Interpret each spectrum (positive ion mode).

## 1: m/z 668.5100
377.2332 614
359.2223 468 C22H31O4+
209.1176 288 C12H17O3+
199.1693 999 C12H23O2+
195.1025 391 C11H15O3+
183.1021 849 C10H15O3+
167.1066 570 C10H15O2+
165.0917 364 C10H13O2+
159.1176 367 C12H15+
153.0912 526 C9H13O2+
151.1120 559 C10H15O+
149.0964 621 C10H13O+
147.1167 346 C11H15+
145.1012 331 C11H13+
137.0965 390 C9H13O+
135.0809 310 C9H11O+
133.1012 500
127.0754 404 C7H11O2+
125.0962 424 C8H13O+
125.0599 413 C7H9O2+
123.0807 388 C8H11O+
121.1015 418
119.0854 436 C9H11+
111.0806 509 C7H11O+
109.1014 496 C8H13+
109.0648 409 C7H9O+
107.0856 494 C8H11+
103.0754 354 C5H11O2+
99.0442 992 C5H7O2+
97.0649 290 C6H9O+
95.0858 742 C7H11+
95.0493 366 C6H7O+
93.0699 627 C7H9+
89.0598 295
81.0701 685 C6H9+
67.0546 312 C5H7+
Result: C38H70NO8+; most likely C38H66O8 as [M+NH4]+. No structure assigned. RT 6.1 min.

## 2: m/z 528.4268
493.3919 285 C30H53O5+ (H2O + NH3 lost)
465.3575 244 C28H49O5+ (C2H9NO lost)
447.3476 263 C28H47O4+ (C2H11NO2 lost)
219.1383 367 C14H19O2+
210.1207 437
209.1174 918 C12H17O3+
201.1277 213 C14H17O+
193.1239 212
191.1068 341 C12H15O2+
167.1068 578 C10H15O2+
163.1115 314 C11H15O+
161.0967 218 C11H13O+
159.1169 287 C12H15+
153.0913 281 C9H13O2+
149.0963 355 C10H13O+
135.0806 363 C9H11O+
133.1014 299
125.0598 380 C7H9O2+
121.1014 310
121.0648 246 C8H9O+
119.0858 240 C9H11+
111.0806 371 C7H11O+
109.1013 423 C8H13+
109.0649 278 C7H9O+
107.0857 358 C8H11+
101.0598 322 C5H9O2+
99.0440 328 C5H7O2+
97.0649 307 C6H9O+
95.0856 834 C7H11+
95.0492 293 C6H7O+
93.0700 366 C7H9+
83.0858 287 C6H11+
81.0701 999 C6H9+
71.0859 249 C5H11+
69.0702 230 C5H9+
57.0704 331 C4H9+
Result: Ion formula probably C30H58NO6+. RT 5.9 min.

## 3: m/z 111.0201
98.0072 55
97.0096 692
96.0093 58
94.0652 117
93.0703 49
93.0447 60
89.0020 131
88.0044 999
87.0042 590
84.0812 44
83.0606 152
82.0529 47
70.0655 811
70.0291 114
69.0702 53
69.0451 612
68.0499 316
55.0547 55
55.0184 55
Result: By mass alone: 55.0184 C3H3O+. RT 5.9 min.

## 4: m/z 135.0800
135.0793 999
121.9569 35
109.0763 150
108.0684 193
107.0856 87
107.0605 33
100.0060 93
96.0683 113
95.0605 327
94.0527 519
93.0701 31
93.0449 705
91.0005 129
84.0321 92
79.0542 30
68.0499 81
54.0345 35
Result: Ion formula C9H11O+; adduct and structure open. May be an in-source fragment. Much of the strong signal is not assigned to this ion. RT 6.2 min.

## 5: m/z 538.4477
447.3491 50
282.2781 217 C18H36NO+
281.2952 59
264.2684 57 C18H34N+
239.1641 62 C14H23O3+
221.1539 263 C14H21O2+
203.1433 91 C14H19O+
181.1224 158 C11H17O2+
179.1428 81 C12H19O+
163.1119 417 C11H15O+
161.1329 70 C12H17+
155.1065 57 C9H15O2+
151.0755 999 C9H11O2+
145.1013 289 C11H13+
139.0754 180 C8H11O2+
137.0959 50 C9H13O+
135.1167 139 C10H15+
133.1014 48
127.0754 60 C7H11O2+
121.1013 133
119.0857 139 C9H11+
111.0805 52 C7H11O+
111.0443 75 C6H7O2+
109.1012 75 C8H13+
109.0649 359 C7H9O+
107.0857 82 C8H11+
105.0700 59 C8H9+
99.0440 80 C5H7O2+
97.0649 135 C6H9O+
95.0856 116 C7H11+
95.0492 142 C6H7O+
93.0698 70 C7H9+
85.0651 51 C5H9O+
81.0701 225 C6H9+
69.0704 57 C5H9+
57.0704 76 C4H9+
Result: Ion formula probably C32H60NO5+. This scan alone may not settle the call. RT 6.1 min.

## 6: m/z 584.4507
549.4161 184 C33H57O6+ (H2O + NH3 lost)
447.3478 154
293.2109 412 C18H29O3+
293.1747 999 C17H25O4+
275.1642 334 C17H23O3+
233.1532 160 C15H21O2+
195.1016 438 C11H15O3+
183.1019 403 C10H15O3+
167.1069 615 C10H15O2+
165.0910 181 C10H13O2+
155.1070 151 C9H15O2+
153.0909 238 C9H13O2+
151.1119 289 C10H15O+
149.0962 745 C10H13O+
147.1171 152 C11H15+
137.0962 248 C9H13O+
133.1014 170
125.0960 203 C8H13O+
125.0597 163 C7H9O2+
121.1014 392
119.0856 225 C9H11+
111.0806 783 C7H11O+
109.1014 263 C8H13+
109.0649 218 C7H9O+
107.0858 309 C8H11+
99.0442 519 C5H7O2+
97.1014 156 C7H13+
95.0856 361 C7H11+
93.0700 315 C7H9+
87.0441 230 C4H7O2+
83.0493 169 C5H7O+
81.0701 462 C6H9+
71.0859 154 C5H11+
59.0498 259 C3H7O+
57.0704 224 C4H9+
57.0340 182 C3H5O+
Result: C33H62NO7+; most likely C33H58O7 as [M+NH4]+. No structure assigned. RT 6.1 min.

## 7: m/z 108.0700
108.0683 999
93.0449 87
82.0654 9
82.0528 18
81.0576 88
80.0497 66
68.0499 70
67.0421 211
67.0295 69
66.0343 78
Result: By mass alone: 93.0449 C5H5N2+, 80.0497 C5H6N+, 68.0499 C4H6N+, 67.0295 C3H3N2+, 66.0343 C4H4N+. RT 6.2 min.

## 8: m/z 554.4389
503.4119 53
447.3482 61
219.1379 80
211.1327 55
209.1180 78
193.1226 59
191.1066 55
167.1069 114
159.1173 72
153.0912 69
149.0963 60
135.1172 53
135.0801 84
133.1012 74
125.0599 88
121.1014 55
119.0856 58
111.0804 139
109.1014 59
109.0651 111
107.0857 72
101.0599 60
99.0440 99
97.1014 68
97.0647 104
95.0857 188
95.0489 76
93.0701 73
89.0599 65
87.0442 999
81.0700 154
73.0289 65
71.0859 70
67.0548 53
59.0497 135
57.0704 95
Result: By mass alone: 159.1173 C12H15+, 149.0963 C10H13O+, 135.1172 C10H15+, 125.0599 C7H9O2+, 119.0856 C9H11+, 109.1014 C8H13+, 109.0651 C7H9O+, 107.0857 C8H11+, 101.0599 C5H9O2+, 97.1014 C7H13+, 95.0857 C7H11+, 93.0701 C7H9+, 89.0599 C4H9O2+, 87.0442 C4H7O2+, 81.0700 C6H9+, 73.0289 C3H5O2+, 71.0859 C5H11+, 67.0548 C5H7+, 59.0497 C3H7O+, 57.0704 C4H9+. Tentative formulas, best first: C32H60NO6+ (100% of fragment height). RT 6.1 min.

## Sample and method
Source: Homo sapiens
MS platform: Q Exactive
Extract: ethanol-water (9:1)
Material: vagina
Method: C18 positive ESI, Q Exactive
Clinical group: healthy
Dataset: Amerindians UrbanizationGradient
Repository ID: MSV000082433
